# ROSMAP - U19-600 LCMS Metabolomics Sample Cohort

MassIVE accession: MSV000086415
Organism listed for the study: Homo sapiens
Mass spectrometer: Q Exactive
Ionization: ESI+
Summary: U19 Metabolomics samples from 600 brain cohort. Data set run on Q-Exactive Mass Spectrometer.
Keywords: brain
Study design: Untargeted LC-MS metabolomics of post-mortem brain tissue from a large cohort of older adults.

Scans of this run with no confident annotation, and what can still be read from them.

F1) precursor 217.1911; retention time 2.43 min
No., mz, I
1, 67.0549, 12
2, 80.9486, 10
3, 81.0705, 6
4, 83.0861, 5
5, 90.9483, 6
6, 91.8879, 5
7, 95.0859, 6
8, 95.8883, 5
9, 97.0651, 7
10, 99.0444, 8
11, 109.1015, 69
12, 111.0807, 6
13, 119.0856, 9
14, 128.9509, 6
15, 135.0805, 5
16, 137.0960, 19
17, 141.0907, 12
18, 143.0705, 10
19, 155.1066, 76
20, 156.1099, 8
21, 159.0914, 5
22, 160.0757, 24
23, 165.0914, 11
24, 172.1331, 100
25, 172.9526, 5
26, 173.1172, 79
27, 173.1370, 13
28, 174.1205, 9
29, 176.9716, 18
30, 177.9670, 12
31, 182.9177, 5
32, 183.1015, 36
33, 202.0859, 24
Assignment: Best ion formula, uncertain: C11H25N2O2+. This ion alone may not settle the call. Some main peaks are unassigned, so the spectrum may be mixed.

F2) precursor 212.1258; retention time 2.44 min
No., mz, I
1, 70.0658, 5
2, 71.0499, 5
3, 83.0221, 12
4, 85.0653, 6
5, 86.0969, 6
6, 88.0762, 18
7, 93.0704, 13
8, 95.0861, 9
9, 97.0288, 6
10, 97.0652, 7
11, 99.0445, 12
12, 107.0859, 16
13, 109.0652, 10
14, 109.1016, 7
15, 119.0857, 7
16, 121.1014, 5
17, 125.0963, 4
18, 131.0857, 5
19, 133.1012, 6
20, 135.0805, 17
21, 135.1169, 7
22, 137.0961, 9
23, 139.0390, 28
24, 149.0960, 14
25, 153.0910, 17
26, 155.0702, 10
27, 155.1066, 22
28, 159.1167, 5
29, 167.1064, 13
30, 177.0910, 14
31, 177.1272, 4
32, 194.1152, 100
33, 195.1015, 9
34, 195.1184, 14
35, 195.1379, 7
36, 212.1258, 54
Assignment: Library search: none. Ranked ion formulas (unconfirmed): C9H19NNaO3+, score 0.26. Neutral losses: H2O to 194.1152. Small ions: 88.0762 C4H10NO+, 86.0969 C5H12N+, 85.0653 C5H9O+.

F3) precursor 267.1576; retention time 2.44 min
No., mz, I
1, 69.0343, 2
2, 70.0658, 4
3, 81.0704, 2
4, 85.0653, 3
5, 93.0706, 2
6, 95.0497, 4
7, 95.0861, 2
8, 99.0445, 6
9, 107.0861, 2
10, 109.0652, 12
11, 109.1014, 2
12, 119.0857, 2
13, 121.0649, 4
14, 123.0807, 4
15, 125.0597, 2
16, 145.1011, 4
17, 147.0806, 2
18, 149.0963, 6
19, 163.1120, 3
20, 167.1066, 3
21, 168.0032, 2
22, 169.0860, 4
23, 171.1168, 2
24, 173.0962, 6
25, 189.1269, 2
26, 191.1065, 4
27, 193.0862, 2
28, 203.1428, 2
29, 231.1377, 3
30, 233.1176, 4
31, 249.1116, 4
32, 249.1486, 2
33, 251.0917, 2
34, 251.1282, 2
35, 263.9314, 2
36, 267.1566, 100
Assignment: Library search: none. Formula: undetermined. Neutral losses: H2O to 249.1486, 2 H2O to 231.1377, CH2O2 + H2O to 203.1428. Small ions: 163.1120 C11H15O+, 149.0963 C10H13O+, 147.0806 C10H11O+, 145.1011 C11H13+, 125.0597 C7H9O2+, 123.0807 C8H11O+, 121.0649 C8H9O+, 119.0857 C9H11+, 109.1014 C8H13+, 109.0652 C7H9O+, 99.0445 C5H7O2+, 95.0861 C7H11+, 85.0653 C5H9O+, 81.0704 C6H9+, 70.0658 C4H8N+.

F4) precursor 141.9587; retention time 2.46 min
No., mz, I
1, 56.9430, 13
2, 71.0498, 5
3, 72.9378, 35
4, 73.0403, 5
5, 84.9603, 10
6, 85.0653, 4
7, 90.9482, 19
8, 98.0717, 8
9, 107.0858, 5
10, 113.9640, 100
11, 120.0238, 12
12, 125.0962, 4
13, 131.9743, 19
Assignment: Reads as inorganic or metal-containing ion. Estimated probability 0.80.

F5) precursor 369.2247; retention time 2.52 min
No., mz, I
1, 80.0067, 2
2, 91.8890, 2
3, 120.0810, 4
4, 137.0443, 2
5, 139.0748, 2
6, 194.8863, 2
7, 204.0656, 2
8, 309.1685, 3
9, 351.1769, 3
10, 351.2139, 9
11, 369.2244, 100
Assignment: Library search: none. Formula: undetermined. Neutral losses: H2O to 351.2139. Small ions: 120.0810 C8H10N+.

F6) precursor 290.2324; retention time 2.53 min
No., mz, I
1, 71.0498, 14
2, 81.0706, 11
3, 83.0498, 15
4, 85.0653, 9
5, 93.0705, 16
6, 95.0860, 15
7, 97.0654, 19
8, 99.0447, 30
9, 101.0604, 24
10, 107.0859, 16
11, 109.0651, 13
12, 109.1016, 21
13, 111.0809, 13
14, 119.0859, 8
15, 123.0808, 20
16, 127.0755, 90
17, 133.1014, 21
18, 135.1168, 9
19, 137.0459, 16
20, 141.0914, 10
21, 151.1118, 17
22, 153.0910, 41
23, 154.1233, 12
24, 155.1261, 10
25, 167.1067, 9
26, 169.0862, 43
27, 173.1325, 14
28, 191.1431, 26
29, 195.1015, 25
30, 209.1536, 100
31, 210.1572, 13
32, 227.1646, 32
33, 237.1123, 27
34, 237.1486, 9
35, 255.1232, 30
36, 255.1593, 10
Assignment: Best ion formula, uncertain: C15H32NO4+. Estimated probability 0.74.
Peaks: 227.1646: C13H23O3+ (loss of C2H9NO); 209.1536: C13H21O2+ (loss of C2H11NO2); 191.1431: C13H19O+ (loss of C2H13NO3); 173.1325: C13H17+ (loss of C2H15NO4); 154.1233: C9H16NO+ (loss of C6H16O3); 153.0910: C9H13O2+ (loss of C6H19NO2); 151.1118: C10H15O+ (loss of C5H17NO3); 141.0914: C8H13O2+ (loss of C7H19NO2); 135.1168: C10H15+ (loss of C5H17NO4); 133.1014: C10H13+ (loss of C5H19NO4); 127.0755: C7H11O2+ (loss of C8H21NO2); 123.0808: C8H11O+ (loss of C7H21NO3); 119.0859: C9H11+ (loss of C6H21NO4); 111.0809: C7H11O+ (loss of C8H21NO3); 109.1016: C8H13+ (loss of C7H19NO4); 109.0651: C7H9O+ (loss of C8H23NO3); 107.0859: C8H11+ (loss of C7H21NO4); 101.0604: C5H9O2+ (loss of C10H23NO2); 99.0447: C5H7O2+ (loss of C10H25NO2); 97.0654: C6H9O+ (loss of C9H23NO3); 95.0860: C7H11+ (loss of C8H21NO4); 93.0705: C7H9+ (loss of C8H23NO4); 85.0653: C5H9O+; 83.0498: C5H7O+; 81.0706: C6H9+; 71.0498: C4H7O+

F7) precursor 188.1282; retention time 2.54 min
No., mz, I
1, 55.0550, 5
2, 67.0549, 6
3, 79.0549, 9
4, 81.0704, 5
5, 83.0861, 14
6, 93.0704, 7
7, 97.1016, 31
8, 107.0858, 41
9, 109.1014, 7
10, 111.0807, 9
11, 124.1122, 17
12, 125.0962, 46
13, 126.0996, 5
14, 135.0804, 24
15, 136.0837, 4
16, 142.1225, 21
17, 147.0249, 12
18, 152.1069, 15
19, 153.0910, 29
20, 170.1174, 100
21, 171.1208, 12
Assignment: [M+H]+ of C9H17NO3; best candidate, uncertain: 9-amino-9-oxononanoic acid, NC(=O)CCCCCCCC(=O)O. Class: Fatty Acyls. Estimated probability 0.51.
Ranked candidates for C9H17NO3 [M+H]+: 9-amino-9-oxononanoic acid, NC(=O)CCCCCCCC(=O)O: 0.51; 8-amino-7-oxononanoic acid, CC(N)C(=O)CCCCCC(=O)O: 0.07; 8-amino-2-methyl-8-oxooctanoic acid, CC(CCCCCC(N)=O)C(=O)O: 0.05; other: 0.37
Peaks: 170.1174: C9H16NO2+ (loss of H2O); 153.0910: C9H13O2+ (loss of H2O + NH3); 152.1069: C9H14NO+ (loss of 2 H2O); 142.1225: C8H16NO+ (loss of CH2O2); 135.0804: C9H11O+ (loss of 2 H2O + NH3); 125.0962: C8H13O+ (loss of CH5NO2); 124.1122: C8H14N+ (loss of CH2O2 + H2O); 111.0807: C7H11O+ (loss of C2H7NO2); 109.1014: C8H13+ (loss of CH5NO3); 107.0858: C8H11+ (loss of CH7NO3); 97.1016: C7H13+ (loss of C2H5NO3); 93.0704: C7H9+ (loss of C2H9NO3); 83.0861: C6H11+ (loss of C3H7NO3); 81.0704: C6H9+ (loss of C3H9NO3); 79.0549: C6H7+ (loss of C3H11NO3); 67.0549: C5H7+ (loss of C4H11NO3); 55.0550: C4H7+ (loss of C5H11NO3)

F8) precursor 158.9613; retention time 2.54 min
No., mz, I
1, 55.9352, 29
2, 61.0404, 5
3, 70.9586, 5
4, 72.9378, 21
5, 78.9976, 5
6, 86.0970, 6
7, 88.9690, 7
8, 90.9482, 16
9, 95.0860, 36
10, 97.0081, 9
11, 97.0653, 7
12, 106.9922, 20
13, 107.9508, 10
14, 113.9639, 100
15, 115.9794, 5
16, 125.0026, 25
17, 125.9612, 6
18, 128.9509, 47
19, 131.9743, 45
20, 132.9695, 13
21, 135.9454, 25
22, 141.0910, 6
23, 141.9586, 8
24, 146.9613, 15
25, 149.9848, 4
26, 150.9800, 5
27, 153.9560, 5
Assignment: Reads as inorganic or metal-containing ion. Estimated probability 0.80.

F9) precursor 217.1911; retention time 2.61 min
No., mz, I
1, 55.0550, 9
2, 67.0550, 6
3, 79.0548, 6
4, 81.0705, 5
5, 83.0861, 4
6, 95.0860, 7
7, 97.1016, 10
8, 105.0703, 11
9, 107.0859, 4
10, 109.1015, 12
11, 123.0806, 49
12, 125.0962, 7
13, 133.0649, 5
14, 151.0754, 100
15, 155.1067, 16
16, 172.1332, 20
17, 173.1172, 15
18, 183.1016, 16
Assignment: Composition C11H25N2O2+; not identified further. This ion alone may not settle the call. Some main peaks are unassigned, so the spectrum may be mixed.

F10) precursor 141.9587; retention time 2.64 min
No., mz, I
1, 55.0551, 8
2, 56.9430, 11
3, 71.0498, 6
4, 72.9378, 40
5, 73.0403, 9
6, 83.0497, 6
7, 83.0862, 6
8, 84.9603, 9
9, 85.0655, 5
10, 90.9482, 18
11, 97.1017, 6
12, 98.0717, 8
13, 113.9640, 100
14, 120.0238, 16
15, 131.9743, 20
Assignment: Reads as inorganic or metal-containing ion. Estimated probability 0.80.

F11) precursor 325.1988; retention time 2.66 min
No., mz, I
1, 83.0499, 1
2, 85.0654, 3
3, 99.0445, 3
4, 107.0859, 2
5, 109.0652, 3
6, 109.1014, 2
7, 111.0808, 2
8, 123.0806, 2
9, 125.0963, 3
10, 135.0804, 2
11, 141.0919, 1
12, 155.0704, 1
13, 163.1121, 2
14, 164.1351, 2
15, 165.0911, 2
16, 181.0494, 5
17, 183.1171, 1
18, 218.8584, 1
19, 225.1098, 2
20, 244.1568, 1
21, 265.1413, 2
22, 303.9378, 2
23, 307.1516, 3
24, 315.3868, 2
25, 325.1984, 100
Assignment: Best ion formula, uncertain: C16H30NaO5+. This ion alone may not settle the call. Estimated probability 0.78.
Peaks: 325.1984: C16H30NaO5+ (precursor); 265.1413: C13H22NaO4+ (loss of C3H8O); 225.1098: C10H18NaO4+ (loss of C6H12O); 183.1171: C14H15+ (loss of C2H15NaO5); 165.0911: C10H13O2+ (loss of C6H17NaO3); 163.1121: C11H15O+ (loss of C5H15NaO4); 155.0704: C8H11O3+ (loss of C8H19NaO2); 141.0919: C8H13O2+ (loss of C8H17NaO3); 135.0804: C9H11O+ (loss of C7H19NaO4); 125.0963: C8H13O+; 123.0806: C8H11O+; 111.0808: C7H11O+; 109.1014: C8H13+; 109.0652: C7H9O+; 107.0859: C8H11+; 99.0445: C5H7O2+; 85.0654: C5H9O+; 83.0499: C5H7O+

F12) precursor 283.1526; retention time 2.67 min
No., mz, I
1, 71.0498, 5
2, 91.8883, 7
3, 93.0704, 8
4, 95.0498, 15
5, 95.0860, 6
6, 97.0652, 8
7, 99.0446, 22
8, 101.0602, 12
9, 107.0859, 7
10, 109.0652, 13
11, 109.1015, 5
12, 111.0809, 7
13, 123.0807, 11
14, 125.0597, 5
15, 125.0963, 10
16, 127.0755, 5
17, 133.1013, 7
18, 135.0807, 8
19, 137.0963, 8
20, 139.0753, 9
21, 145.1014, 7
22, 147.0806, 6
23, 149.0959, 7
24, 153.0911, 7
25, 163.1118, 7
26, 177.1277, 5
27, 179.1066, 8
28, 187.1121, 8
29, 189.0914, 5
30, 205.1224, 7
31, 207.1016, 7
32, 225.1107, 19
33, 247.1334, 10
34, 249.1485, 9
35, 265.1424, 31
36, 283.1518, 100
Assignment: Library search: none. Formula: undetermined. Neutral losses: H2O to 265.1424. Small ions: 163.1118 C11H15O+, 147.0806 C10H11O+, 145.1014 C11H13+, 137.0963 C9H13O+, 135.0807 C9H11O+, 133.1013 C10H13+, 127.0755 C7H11O2+, 125.0963 C8H13O+, 125.0597 C7H9O2+, 123.0807 C8H11O+, 111.0809 C7H11O+, 109.1015 C8H13+, 109.0652 C7H9O+, 107.0859 C8H11+, 101.0602 C5H9O2+, 99.0446 C5H7O2+, 97.0652 C6H9O+, 95.0860 C7H11+, 95.0498 C6H7O+, 93.0704 C7H9+.

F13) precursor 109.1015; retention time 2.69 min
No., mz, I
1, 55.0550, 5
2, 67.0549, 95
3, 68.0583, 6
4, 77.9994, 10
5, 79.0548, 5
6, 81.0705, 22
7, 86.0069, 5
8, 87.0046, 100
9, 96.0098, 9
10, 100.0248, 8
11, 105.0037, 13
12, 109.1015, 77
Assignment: Composition C8H13+; not identified further. Possibly formed in the source. Estimated probability 0.94.
Peaks: 109.1015: C8H13+ (precursor); 81.0705: C6H9+ (loss of C2H4); 79.0548: C6H7+ (loss of C2H6); 67.0549: C5H7+ (loss of C3H6); 55.0550: C4H7+ (loss of C4H6)

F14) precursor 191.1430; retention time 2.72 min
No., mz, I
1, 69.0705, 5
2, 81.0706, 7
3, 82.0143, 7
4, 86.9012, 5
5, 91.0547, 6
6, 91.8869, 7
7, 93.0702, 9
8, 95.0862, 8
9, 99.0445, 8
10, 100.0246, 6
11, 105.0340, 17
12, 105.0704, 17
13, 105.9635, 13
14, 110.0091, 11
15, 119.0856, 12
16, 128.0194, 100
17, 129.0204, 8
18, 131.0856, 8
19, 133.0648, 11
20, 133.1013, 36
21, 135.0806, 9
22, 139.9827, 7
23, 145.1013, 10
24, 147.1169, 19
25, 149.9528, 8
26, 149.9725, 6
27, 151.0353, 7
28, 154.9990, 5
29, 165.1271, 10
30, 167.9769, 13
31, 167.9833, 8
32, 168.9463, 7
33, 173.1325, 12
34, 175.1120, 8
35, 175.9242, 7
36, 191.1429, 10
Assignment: Composition C13H19O+; not identified further. Some main peaks are unassigned, so the spectrum may be mixed.

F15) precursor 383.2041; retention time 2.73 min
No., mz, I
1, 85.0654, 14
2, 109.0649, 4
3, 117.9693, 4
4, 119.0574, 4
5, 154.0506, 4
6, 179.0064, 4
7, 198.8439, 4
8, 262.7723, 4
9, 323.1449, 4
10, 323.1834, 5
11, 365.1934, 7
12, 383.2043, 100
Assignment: Best ion formula, uncertain: C18H32NaO7+. Estimated probability 0.51.
Peaks: 383.2043: C18H32NaO7+ (precursor); 365.1934: C18H30NaO6+ (loss of H2O); 323.1834: C16H28NaO5+ (loss of C2H4O2); 109.0649: C7H9O+; 85.0654: C5H9O+

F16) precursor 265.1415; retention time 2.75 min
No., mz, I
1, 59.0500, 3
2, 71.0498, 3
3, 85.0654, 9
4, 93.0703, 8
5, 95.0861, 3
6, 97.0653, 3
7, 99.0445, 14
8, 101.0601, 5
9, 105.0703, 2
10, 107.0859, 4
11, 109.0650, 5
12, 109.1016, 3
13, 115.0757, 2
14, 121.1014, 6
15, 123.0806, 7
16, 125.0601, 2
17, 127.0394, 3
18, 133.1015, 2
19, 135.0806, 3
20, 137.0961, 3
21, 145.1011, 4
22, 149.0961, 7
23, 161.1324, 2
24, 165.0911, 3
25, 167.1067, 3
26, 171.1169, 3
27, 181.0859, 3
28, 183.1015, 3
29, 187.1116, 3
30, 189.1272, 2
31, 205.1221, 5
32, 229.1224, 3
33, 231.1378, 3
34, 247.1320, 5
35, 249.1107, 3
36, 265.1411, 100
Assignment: Best ion formula, uncertain: C13H22NaO4+. This ion alone may not settle the call. Estimated probability 0.80.
Peaks: 265.1411: C13H22NaO4+ (precursor); 249.1107: C12H18NaO4+ (loss of CH4); 247.1320: C13H20NaO3+ (loss of H2O); 205.1221: C13H17O2+ (loss of H5NaO2); 189.1272: C13H17O+ (loss of H5NaO3); 187.1116: C13H15O+ (loss of H7NaO3); 183.1015: C10H15O3+ (loss of C3H7NaO); 181.0859: C10H13O3+ (loss of C3H9NaO); 171.1169: C13H15+ (loss of H7NaO4); 167.1067: C10H15O2+ (loss of C3H7NaO2); 165.0911: C10H13O2+ (loss of C3H9NaO2); 161.1324: C12H17+ (loss of CH5NaO4); 149.0961: C10H13O+ (loss of C3H9NaO3); 145.1011: C11H13+ (loss of C2H9NaO4); 137.0961: C9H13O+ (loss of C4H9NaO3); 135.0806: C9H11O+ (loss of C4H11NaO3); 133.1015: C10H13+ (loss of C3H9NaO4); 127.0394: C6H7O3+ (loss of C7H15NaO); 125.0601: C7H9O2+ (loss of C6H13NaO2); 123.0806: C8H11O+ (loss of C5H11NaO3); 121.1014: C9H13+ (loss of C4H9NaO4); 115.0757: C6H11O2+ (loss of C7H11NaO2); 109.1016: C8H13+ (loss of C5H9NaO4); 109.0650: C7H9O+ (loss of C6H13NaO3); 107.0859: C8H11+ (loss of C5H11NaO4); 105.0703: C8H9+ (loss of C5H13NaO4); 101.0601: C5H9O2+ (loss of C8H13NaO2); 99.0445: C5H7O2+ (loss of C8H15NaO2); 97.0653: C6H9O+ (loss of C7H13NaO3); 95.0861: C7H11+ (loss of C6H11NaO4); 93.0703: C7H9+ (loss of C6H13NaO4); 85.0654: C5H9O+ (loss of C8H13NaO3); 71.0498: C4H7O+ (loss of C9H15NaO3); 59.0500: C3H7O+
